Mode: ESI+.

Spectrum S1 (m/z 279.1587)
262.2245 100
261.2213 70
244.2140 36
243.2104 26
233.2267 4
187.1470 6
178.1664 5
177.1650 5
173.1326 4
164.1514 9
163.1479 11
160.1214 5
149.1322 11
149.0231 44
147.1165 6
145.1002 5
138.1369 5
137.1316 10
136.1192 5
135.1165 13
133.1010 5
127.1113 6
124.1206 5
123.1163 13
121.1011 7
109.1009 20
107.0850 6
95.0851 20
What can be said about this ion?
Likely formula C16H22O4 ([M+H]+, ion C16H23O4+). Retention 326 s.

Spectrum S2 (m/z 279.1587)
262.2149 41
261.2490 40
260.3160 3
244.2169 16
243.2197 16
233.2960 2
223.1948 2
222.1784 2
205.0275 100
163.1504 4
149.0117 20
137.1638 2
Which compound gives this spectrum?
Composition C16H23O4+; not identified further. This scan alone may not settle the call. Much of the strong signal is not assigned to this ion. Retention 327 s.

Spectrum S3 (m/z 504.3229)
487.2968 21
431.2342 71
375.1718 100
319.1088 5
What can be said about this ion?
Ion formula probably C29H47NO4P+. Retention 332 s.
Peaks: 487.2968 C29H44O4P+ (NH3 lost); 431.2342 C25H36O4P+ (C4H11N lost); 375.1718 C21H28O4P+; 319.1088 C17H20O4P+
Candidates for C29H43O4P [M+NH4]+, with the chance of each: CC(C)(C)c1cc2c(c(C(C)(C)C)c1)OP(=O)(O)Oc1c(cc(C(C)(C)C)cc1C(C)(C)C)C2, p=0.47; none of these, p=0.53

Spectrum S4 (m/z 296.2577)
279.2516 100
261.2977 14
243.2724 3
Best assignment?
Composition C18H34NO2+; not identified further. This scan alone may not settle the call. Much of the strong signal is not assigned to this ion. Retention 335 s.

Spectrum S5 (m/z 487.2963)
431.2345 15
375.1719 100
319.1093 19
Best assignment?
Tentatively CC(C)(C)c1cc2c(c(C(C)(C)C)c1)OP(=O)(O)Oc1c(cc(C(C)(C)C)cc1C(C)(C)C)C2 (C29H43O4P, [M+H]+). Likely class: Organic phosphoric acids and derivatives. Retention 336 s.
Peaks: 431.2345 C25H36O4P+ (C4H8 lost); 375.1719 C21H28O4P+; 319.1093 C17H20O4P+
Candidates for C29H43O4P [M+H]+, with the chance of each: CC(C)(C)c1cc2c(c(C(C)(C)C)c1)OP(=O)(O)Oc1c(cc(C(C)(C)C)cc1C(C)(C)C)C2, p=0.54; CC(C)(C)c1ccc2c(C(C)(C)C)c1Cc1c(C(C)(C)C)ccc(c1C(C)(C)C)OP(=O)(O)O2, p=0.04; COP1(=O)Oc2c(cc(C(C)(C)C)cc2C(C)(C)C)-c2cc(C(C)(C)C)cc(C(C)(C)C)c2O1, p=0.04; CC(C)(C)c1cc2c(c(C(C)(C)C)c1)Cc1c(cc(C(C)(C)C)cc1C(C)(C)C)OP(=O)(O)O2, p=0.04; none of these, p=0.34

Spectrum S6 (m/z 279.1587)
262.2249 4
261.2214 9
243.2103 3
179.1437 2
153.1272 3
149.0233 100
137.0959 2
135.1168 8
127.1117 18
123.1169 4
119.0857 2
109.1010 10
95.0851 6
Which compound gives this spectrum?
Likely formula C16H22O4 ([M+H]+, ion C16H23O4+). Retention 336 s.
Peaks: 149.0233 C8H5O3+; 135.1168 C10H15+; 127.1117 C8H15O+; 123.1169 C9H15+; 109.1010 C8H13+; 95.0851 C7H11+
Candidates for C16H22O4 [M+H]+, with the chance of each: Dibutyl phthalate, CCCCOC(=O)c1ccccc1C(=O)OCCCC, p=0.30; Diisobutyl phthalate, CC(C)COC(=O)c1ccccc1C(=O)OCC(C)C, p=0.07; MEHP, CCCCC(CC)COC(=O)c1ccccc1C(=O)O, p=0.05; none of these, p=0.58

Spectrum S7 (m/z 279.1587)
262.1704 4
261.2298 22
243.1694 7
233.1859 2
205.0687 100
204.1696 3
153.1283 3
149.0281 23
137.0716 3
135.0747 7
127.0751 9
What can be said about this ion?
Composition C16H23O4+; not identified further. This scan alone may not settle the call. Much of the strong signal is not assigned to this ion. Retention 337 s.

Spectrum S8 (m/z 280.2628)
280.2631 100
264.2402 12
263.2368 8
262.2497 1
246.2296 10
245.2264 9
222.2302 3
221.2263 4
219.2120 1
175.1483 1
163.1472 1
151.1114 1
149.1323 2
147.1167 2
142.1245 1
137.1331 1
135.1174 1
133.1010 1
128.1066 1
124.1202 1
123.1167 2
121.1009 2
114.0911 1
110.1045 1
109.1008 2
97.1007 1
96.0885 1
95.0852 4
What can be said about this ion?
Ion formula probably C18H34NO+. Retention 341 s.
Peaks: 280.2631 precursor; 263.2368 C18H31O+ (NH3 lost); 245.2264 C18H29+ (H2O + NH3 lost); 221.2263 C16H29+ (C2H5NO lost); 163.1472 C12H19+; 151.1114 C10H15O+; 149.1323 C11H17+; 147.1167 C11H15+; 137.1331 C10H17+; 135.1174 C10H15+; 133.1010 C10H13+; 128.1066 C7H14NO+; 123.1167 C9H15+; 121.1009 C9H13+; 114.0911 C6H12NO+; 109.1008 C8H13+; 97.1007 C7H13+; 95.0852 C7H11+

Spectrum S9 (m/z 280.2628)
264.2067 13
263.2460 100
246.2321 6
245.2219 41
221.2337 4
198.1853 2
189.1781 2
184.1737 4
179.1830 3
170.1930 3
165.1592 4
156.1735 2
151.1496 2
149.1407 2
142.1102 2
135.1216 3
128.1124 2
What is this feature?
Ion formula probably C18H34NO+. Much of the strong signal is not assigned to this ion. Retention 341 s.

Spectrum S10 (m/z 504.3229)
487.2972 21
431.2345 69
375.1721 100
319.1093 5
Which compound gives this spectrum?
Ion formula probably C29H47NO4P+. Retention 342 s.
Peaks: 487.2972 C29H44O4P+ (NH3 lost); 431.2345 C25H36O4P+ (C4H11N lost); 375.1721 C21H28O4P+; 319.1093 C17H20O4P+
Candidates for C29H43O4P [M+NH4]+, with the chance of each: CC(C)(C)c1cc2c(c(C(C)(C)C)c1)OP(=O)(O)Oc1c(cc(C(C)(C)C)cc1C(C)(C)C)C2, p=0.47; none of these, p=0.53

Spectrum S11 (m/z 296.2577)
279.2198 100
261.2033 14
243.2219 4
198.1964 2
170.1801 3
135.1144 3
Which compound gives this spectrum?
Composition C18H34NO2+; not identified further. Retention 343 s.

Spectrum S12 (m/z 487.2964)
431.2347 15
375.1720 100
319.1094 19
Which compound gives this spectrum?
Tentatively CC(C)(C)c1cc2c(c(C(C)(C)C)c1)OP(=O)(O)Oc1c(cc(C(C)(C)C)cc1C(C)(C)C)C2 (C29H43O4P, [M+H]+). Retention 345 s.
Peaks: 431.2347 C25H36O4P+ (C4H8 lost); 375.1720 C21H28O4P+; 319.1094 C17H20O4P+
Candidates for C29H43O4P [M+H]+, with the chance of each: CC(C)(C)c1cc2c(c(C(C)(C)C)c1)OP(=O)(O)Oc1c(cc(C(C)(C)C)cc1C(C)(C)C)C2, p=0.54; CC(C)(C)c1ccc2c(C(C)(C)C)c1Cc1c(C(C)(C)C)ccc(c1C(C)(C)C)OP(=O)(O)O2, p=0.04; COP1(=O)Oc2c(cc(C(C)(C)C)cc2C(C)(C)C)-c2cc(C(C)(C)C)cc(C(C)(C)C)c2O1, p=0.04; CC(C)(C)c1cc2c(c(C(C)(C)C)c1)Cc1c(cc(C(C)(C)C)cc1C(C)(C)C)OP(=O)(O)O2, p=0.04; none of these, p=0.34

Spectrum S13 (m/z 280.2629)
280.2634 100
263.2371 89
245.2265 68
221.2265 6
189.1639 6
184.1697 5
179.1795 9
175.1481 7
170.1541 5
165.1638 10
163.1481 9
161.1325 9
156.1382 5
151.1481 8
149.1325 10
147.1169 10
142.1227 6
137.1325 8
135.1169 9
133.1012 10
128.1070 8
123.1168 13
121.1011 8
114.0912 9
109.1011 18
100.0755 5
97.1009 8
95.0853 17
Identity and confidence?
Tentatively the lipid FA 18:2 amide (C18H33NO, [M+H]+). Retention 345 s.
Peaks: 280.2634 precursor; 263.2371 C18H31O+ (NH3 lost); 245.2265 C18H29+ (H2O + NH3 lost); 221.2265 C16H29+ (C2H5NO lost); 184.1697 C11H22NO+ (C7H12 lost); 179.1795 C13H23+; 170.1541 C10H20NO+; 165.1638 C12H21+; 163.1481 C12H19+; 156.1382 C9H18NO+; 151.1481 C11H19+; 149.1325 C11H17+; 147.1169 C11H15+; 142.1227 C8H16NO+; 137.1325 C10H17+; 135.1169 C10H15+; 133.1012 C10H13+; 128.1070 C7H14NO+; 123.1168 C9H15+; 121.1011 C9H13+; 114.0912 C6H12NO+; 109.1011 C8H13+; 100.0755 C5H10NO+; 97.1009 C7H13+; 95.0853 C7H11+

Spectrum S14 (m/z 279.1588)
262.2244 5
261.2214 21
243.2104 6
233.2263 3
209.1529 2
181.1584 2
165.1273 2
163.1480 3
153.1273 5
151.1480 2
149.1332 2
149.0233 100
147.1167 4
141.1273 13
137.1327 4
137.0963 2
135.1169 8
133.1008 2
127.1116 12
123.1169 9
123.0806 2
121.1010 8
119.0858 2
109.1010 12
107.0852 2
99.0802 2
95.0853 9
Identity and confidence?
Likely formula C16H22O4 ([M+H]+, ion C16H23O4+). This scan alone may not settle the call. Retention 346 s.
Peaks: 153.1273 C10H17O+; 149.0233 C8H5O3+; 141.1273 C9H17O+; 137.1327 C10H17+; 135.1169 C10H15+; 127.1116 C8H15O+; 123.1169 C9H15+; 121.1010 C9H13+; 109.1010 C8H13+; 95.0853 C7H11+
Candidates for C16H22O4 [M+H]+, with the chance of each: Dibutyl phthalate, CCCCOC(=O)c1ccccc1C(=O)OCCCC, p=0.16; Diisobutyl phthalate, CC(C)COC(=O)c1ccccc1C(=O)OCC(C)C, p=0.05; Octyl hydrogen phthalate, CCCCCCCCOC(=O)c1ccccc1C(=O)O, p=0.04; none of these, p=0.75

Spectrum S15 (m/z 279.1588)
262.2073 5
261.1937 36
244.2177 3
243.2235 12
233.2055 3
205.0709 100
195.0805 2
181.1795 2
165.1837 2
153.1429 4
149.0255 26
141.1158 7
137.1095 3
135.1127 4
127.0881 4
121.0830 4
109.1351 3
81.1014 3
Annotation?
Composition C16H23O4+; not identified further. This scan alone may not settle the call. Much of the strong signal is not assigned to this ion. Retention 346 s.

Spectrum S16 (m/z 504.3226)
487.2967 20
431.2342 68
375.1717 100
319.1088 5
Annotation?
Ion formula probably C29H47NO4P+. Retention 351 s.
Peaks: 487.2967 C29H44O4P+ (NH3 lost); 431.2342 C25H36O4P+ (C4H11N lost); 375.1717 C21H28O4P+; 319.1088 C17H20O4P+
Candidates for C29H43O4P [M+NH4]+, with the chance of each: CC(C)(C)c1cc2c(c(C(C)(C)C)c1)OP(=O)(O)Oc1c(cc(C(C)(C)C)cc1C(C)(C)C)C2, p=0.47; none of these, p=0.53

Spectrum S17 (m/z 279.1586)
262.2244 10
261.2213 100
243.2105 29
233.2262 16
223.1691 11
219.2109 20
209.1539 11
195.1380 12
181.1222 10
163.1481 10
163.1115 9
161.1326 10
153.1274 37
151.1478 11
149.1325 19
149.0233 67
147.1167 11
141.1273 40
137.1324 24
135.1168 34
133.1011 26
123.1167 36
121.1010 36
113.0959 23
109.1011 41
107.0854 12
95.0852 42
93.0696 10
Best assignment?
Likely formula C16H22O4 ([M+H]+, ion C16H23O4+). Retention 356 s.
Peaks: 223.1691 C14H23O2+ (C2O2 lost); 209.1539 C13H21O2+ (C3H2O2 lost); 195.1380 C12H19O2+ (C4H4O2 lost); 181.1222 C11H17O2+ (C5H6O2 lost); 163.1481 C12H19+; 163.1115 C11H15O+; 161.1326 C12H17+; 153.1274 C10H17O+; 151.1478 C11H19+; 149.1325 C11H17+; 149.0233 C8H5O3+; 147.1167 C11H15+; 141.1273 C9H17O+; 137.1324 C10H17+; 135.1168 C10H15+; 133.1011 C10H13+; 123.1167 C9H15+; 121.1010 C9H13+; 113.0959 C7H13O+; 109.1011 C8H13+; 107.0854 C8H11+; 95.0852 C7H11+; 93.0696 C7H9+
Candidates for C16H22O4 [M+H]+, with the chance of each: Dibutyl phthalate, CCCCOC(=O)c1ccccc1C(=O)OCCCC, p=0.20; Diisobutyl phthalate, CC(C)COC(=O)c1ccccc1C(=O)OCC(C)C, p=0.06; MEHP, CCCCC(CC)COC(=O)c1ccccc1C(=O)O, p=0.04; none of these, p=0.70

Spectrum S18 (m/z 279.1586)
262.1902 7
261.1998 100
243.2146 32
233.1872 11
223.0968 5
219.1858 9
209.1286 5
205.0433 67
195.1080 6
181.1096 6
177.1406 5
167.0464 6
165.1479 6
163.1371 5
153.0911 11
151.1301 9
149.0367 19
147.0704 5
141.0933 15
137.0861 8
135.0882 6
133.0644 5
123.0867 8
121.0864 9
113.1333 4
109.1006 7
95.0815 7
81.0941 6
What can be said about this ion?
Ion formula probably C16H23O4+. Much of the strong signal is not assigned to this ion. Retention 356 s.

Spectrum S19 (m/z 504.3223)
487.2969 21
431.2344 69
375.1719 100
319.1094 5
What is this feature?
Ion formula probably C29H47NO4P+. Retention 361 s.
Peaks: 487.2969 C29H44O4P+ (NH3 lost); 431.2344 C25H36O4P+ (C4H11N lost); 375.1719 C21H28O4P+; 319.1094 C17H20O4P+
Candidates for C29H43O4P [M+NH4]+, with the chance of each: CC(C)(C)c1cc2c(c(C(C)(C)C)c1)OP(=O)(O)Oc1c(cc(C(C)(C)C)cc1C(C)(C)C)C2, p=0.47; none of these, p=0.53

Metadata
Organism: Homo sapiens
Preparation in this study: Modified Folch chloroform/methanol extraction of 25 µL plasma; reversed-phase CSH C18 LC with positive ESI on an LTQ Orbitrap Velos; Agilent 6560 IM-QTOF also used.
Material: plasma
Method: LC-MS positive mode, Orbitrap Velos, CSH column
Extract: modified Folch chloroform/methanol
Study: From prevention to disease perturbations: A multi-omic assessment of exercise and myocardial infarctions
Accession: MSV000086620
